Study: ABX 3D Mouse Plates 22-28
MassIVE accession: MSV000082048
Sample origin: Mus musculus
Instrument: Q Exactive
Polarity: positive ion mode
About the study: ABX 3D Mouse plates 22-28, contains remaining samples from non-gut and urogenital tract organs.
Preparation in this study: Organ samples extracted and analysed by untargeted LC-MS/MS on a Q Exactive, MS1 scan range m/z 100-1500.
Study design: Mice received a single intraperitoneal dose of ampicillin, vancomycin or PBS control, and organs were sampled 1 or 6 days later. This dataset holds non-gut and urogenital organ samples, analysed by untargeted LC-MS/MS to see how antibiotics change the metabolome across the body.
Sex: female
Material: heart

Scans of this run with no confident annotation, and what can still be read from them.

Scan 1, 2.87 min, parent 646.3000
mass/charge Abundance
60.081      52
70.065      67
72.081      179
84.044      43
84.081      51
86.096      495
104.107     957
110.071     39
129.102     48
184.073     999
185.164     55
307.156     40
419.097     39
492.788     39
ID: Small ions: 104.107 C5H14NO+, 86.096 C5H12N+, 84.081 C5H10N+, 72.081 C4H10N+, 70.065 C4H8N+, 60.081 C3H10N+. Commonly read as 104.107 (choline), though other structures fit.

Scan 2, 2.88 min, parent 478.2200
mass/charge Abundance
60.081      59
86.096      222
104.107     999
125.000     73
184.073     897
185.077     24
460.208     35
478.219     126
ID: Formula candidates: C21H37NO9P+ (92% of fragment height). Top candidate: [M+H]+ of C21H36NO9P. Under C21H37NO9P+: main product ions: 184.073 C5H15NO4P+, 125.000 C2H6O4P+, 104.107 C5H14NO+, 86.096 C5H12N+, 60.081 C3H10N+.

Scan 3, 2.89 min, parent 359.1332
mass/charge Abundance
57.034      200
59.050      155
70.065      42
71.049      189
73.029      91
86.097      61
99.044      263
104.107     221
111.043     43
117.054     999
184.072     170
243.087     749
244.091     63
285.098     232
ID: Small ions: 117.054 C5H9O3+, 104.107 C5H14NO+, 99.044 C5H7O2+, 86.097 C5H12N+, 73.029 C3H5O2+, 71.049 C4H7O+, 59.050 C3H7O+, 57.034 C3H5O+. Commonly read as 104.107 (choline), though other structures fit.

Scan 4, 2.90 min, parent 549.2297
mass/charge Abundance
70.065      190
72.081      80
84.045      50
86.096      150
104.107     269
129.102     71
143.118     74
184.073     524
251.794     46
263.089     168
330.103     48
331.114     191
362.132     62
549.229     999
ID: Small ions: 143.118 C7H15N2O+, 129.102 C6H13N2O+, 104.107 C5H14NO+, 86.096 C5H12N+, 84.045 C4H6NO+, 72.081 C4H10N+, 70.065 C4H8N+. Commonly read as 104.107 (choline), 70.065 (proline immonium), though other structures fit.

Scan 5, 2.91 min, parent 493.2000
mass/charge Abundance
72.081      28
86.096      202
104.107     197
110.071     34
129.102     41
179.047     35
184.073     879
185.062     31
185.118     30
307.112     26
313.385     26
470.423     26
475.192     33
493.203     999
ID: Small ions: 104.107 C5H14NO+, 86.096 C5H12N+. Commonly read as 104.107 (choline), though other structures fit.

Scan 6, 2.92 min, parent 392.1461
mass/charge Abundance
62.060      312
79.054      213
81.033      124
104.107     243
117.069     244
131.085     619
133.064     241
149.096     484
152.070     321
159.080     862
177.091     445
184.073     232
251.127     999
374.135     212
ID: Formula candidates: C16H27NO8P+ (100% of fragment height); C21H23NNaO5+ (100% of fragment height). Under C16H27NO8P+: main product ions: 374.135 C16H25NO7P+, 251.127 C14H19O4+, 184.073 C5H15NO4P+, 177.091 C11H13O2+, 159.080 C11H11O+, 152.070 C8H10NO2+, 149.096 C10H13O+, 133.064 C9H9O+, 131.085 C10H11+, 117.069 C9H9+, 104.107 C5H14NO+, 81.033 C5H5O+, 79.054 C6H7+, 62.060 C2H8NO+. Neutral losses: H2O to 374.135, C2H8NO4P to 251.127.

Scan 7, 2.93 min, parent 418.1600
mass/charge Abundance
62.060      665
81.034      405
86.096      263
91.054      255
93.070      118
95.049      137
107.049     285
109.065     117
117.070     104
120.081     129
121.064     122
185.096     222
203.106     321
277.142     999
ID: Formula candidates: C20H24N3O7+ (97% of fragment height). Top candidate: [M+H]+ of C20H23N3O7. Under C20H24N3O7+: fragments: 203.106 C13H15O2+, 185.096 C13H13O+, 121.064 C8H9O+, 120.081 C8H10N+, 117.070 C9H9+, 109.065 C7H9O+, 107.049 C7H7O+, 95.049 C6H7O+, 93.070 C7H9+, 91.054 C7H7+, 86.096 C5H12N+, 81.034 C5H5O+, 62.060 C2H8NO+.

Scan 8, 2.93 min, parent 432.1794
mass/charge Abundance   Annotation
76.022      347         C2H6NS+
81.070      103         C6H9+
95.085      184         C7H11+
107.085     152         C8H11+
125.096     336         C8H13O+
130.050     110         C5H8NO3+
139.057     102         C8H11S+
157.068     539         C8H13OS+
162.022     331         C5H8NO3S+
179.048     362
182.100     98          C10H16NS+
200.110     176         C10H18NOS+
285.126     999         C13H21N2O3S+
357.147     125         C16H25N2O5S+ (C2H5NO2 lost)
ID: Likely formula C18H29N3O7S ([M+H]+, ion C18H30N3O7S+). Class: Carboxylic acids and derivatives. (p = 0.88)

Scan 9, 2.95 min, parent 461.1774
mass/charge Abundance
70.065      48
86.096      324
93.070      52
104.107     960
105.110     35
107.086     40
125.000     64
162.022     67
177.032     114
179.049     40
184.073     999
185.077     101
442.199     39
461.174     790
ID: Small ions: 104.107 C5H14NO+, 93.070 C7H9+, 86.096 C5H12N+. Commonly read as 104.107 (choline), though other structures fit.

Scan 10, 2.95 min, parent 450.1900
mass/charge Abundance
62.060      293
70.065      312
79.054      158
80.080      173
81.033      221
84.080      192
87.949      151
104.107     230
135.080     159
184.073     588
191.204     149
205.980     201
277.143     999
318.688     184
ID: Formula candidates: C26H28NO6+ (70% of fragment height). Top candidate: [M+H]+ of C26H27NO6. Under C26H28NO6+: assigned ions: 277.143 C16H21O4+, 135.080 C9H11O+, 104.107 C5H14NO+, 84.080 C5H10N+, 81.033 C5H5O+, 79.054 C6H7+, 70.065 C4H8N+, 62.060 C2H8NO+.

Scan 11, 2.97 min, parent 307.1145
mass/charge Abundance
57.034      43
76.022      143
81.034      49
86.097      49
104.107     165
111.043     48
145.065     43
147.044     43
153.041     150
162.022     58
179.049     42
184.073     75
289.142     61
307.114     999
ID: Small ions: 104.107 C5H14NO+, 86.097 C5H12N+, 81.034 C5H5O+, 57.034 C3H5O+. Commonly read as 104.107 (choline), though other structures fit.

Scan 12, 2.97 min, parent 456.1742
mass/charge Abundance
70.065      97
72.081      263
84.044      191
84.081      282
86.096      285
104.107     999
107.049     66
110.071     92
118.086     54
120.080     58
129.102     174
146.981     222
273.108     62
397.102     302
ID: Neutral losses: C3H9N to 397.102. Small ions: 129.102 C6H13N2O+, 120.080 C8H10N+, 118.086 C5H12NO2+, 110.071 C5H8N3+, 107.049 C7H7O+, 104.107 C5H14NO+, 86.096 C5H12N+, 84.081 C5H10N+, 84.044 C4H6NO+, 72.081 C4H10N+, 70.065 C4H8N+. Commonly read as 104.107 (choline), 86.096 (leucine or isoleucine immonium), 84.081 (lysine or pipecolate immonium), though other structures fit.

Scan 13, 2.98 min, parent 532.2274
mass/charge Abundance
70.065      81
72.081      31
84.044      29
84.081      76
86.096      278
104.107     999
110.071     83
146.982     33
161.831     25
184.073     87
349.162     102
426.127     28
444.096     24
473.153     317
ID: Formula candidates: C26H34N3O9+ (76% of fragment height). Neutral losses: C3H9N to 473.153. Small ions: 110.071 C5H8N3+, 104.107 C5H14NO+, 86.096 C5H12N+, 84.081 C5H10N+, 70.065 C4H8N+. Commonly read as 104.107 (choline), though other structures fit.

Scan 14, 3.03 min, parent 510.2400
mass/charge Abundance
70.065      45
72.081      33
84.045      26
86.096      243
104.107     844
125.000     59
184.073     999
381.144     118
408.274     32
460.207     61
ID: Small ions: 104.107 C5H14NO+, 86.096 C5H12N+. Commonly read as 104.107 (choline), though other structures fit.

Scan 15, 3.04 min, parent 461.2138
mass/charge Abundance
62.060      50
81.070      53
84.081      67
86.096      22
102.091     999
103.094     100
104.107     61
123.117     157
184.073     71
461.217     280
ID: Small ions: 123.117 C9H15+, 104.107 C5H14NO+, 102.091 C5H12NO+, 84.081 C5H10N+, 81.070 C6H9+, 62.060 C2H8NO+.
